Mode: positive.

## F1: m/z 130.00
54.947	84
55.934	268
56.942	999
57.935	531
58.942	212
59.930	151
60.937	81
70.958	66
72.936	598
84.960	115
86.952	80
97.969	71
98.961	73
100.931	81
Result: Likely inorganic or metal-containing ion. Retention 23.2 min.

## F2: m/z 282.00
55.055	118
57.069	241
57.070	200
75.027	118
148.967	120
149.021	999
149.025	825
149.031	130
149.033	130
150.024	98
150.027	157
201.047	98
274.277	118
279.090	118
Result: Low-mass fragments fit 57.070 C4H9+. No formula scored well. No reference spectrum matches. Retention 17.8 min.

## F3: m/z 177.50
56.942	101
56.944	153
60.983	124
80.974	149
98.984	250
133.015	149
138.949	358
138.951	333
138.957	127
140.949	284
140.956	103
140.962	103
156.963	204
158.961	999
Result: Likely inorganic or metal-containing ion. A better scan would help confirm this. Retention 24.9 min.

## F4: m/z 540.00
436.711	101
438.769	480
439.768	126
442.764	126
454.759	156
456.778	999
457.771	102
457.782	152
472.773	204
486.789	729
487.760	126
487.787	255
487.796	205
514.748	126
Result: Likely inorganic or metal-containing ion. Retention 23.3 min.

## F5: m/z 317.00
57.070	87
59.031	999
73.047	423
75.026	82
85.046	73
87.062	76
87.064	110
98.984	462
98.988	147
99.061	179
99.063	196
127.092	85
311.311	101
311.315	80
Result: Low-mass fragments fit 57.070 C4H9+. No formula scored well. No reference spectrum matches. Retention 20.0 min.

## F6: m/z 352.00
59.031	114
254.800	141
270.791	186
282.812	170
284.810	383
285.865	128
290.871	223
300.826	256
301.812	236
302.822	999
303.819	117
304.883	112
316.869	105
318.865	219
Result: Likely inorganic or metal-containing ion. Retention 23.4 min.

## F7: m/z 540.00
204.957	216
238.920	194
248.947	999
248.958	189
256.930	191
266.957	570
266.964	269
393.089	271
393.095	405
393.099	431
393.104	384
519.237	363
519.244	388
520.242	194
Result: No formula scored well. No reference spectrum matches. Retention 17.4 min.

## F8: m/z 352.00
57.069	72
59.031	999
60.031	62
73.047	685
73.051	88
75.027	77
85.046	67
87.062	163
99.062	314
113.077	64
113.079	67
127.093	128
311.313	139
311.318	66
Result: Low-mass fragments fit 57.069 C4H9+. No formula scored well. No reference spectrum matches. Retention 18.4 min.

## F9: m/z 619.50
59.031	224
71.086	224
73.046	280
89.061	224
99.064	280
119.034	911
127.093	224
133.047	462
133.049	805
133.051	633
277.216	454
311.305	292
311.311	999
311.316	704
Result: Low-mass fragments fit 133.051 C6H5N4+, 119.034 C4H7O4+, 71.086 C5H11+. No formula scored well. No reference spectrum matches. Retention 19.4 min.

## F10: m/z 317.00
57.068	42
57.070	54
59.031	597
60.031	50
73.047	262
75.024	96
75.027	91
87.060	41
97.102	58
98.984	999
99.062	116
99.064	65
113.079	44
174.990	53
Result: Low-mass fragments fit 97.102 C7H13+, 57.070 C4H9+. No formula scored well. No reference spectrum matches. Retention 19.2 min.

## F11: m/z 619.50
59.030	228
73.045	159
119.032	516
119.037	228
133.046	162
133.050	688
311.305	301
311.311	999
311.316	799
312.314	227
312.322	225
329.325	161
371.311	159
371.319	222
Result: No formula scored well. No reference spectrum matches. Retention 20.0 min.

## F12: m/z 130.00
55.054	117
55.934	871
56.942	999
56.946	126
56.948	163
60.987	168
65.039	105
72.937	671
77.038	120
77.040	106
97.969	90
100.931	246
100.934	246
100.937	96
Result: Likely inorganic or metal-containing ion. Retention 23.8 min.

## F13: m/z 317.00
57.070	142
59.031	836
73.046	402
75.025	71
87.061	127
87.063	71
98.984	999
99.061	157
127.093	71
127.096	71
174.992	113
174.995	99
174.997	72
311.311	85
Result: Low-mass fragments fit 57.070 C4H9+. No formula scored well. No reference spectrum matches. Retention 20.6 min.

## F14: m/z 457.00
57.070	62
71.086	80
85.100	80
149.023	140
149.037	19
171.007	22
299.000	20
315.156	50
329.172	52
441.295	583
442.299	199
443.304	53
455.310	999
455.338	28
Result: Low-mass fragments fit 71.086 C5H11+, 57.070 C4H9+. No formula scored well. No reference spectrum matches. Retention 17.8 min.

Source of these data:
Sample: run type: blank; method: in-house method, reversed-phase LC-HRMS
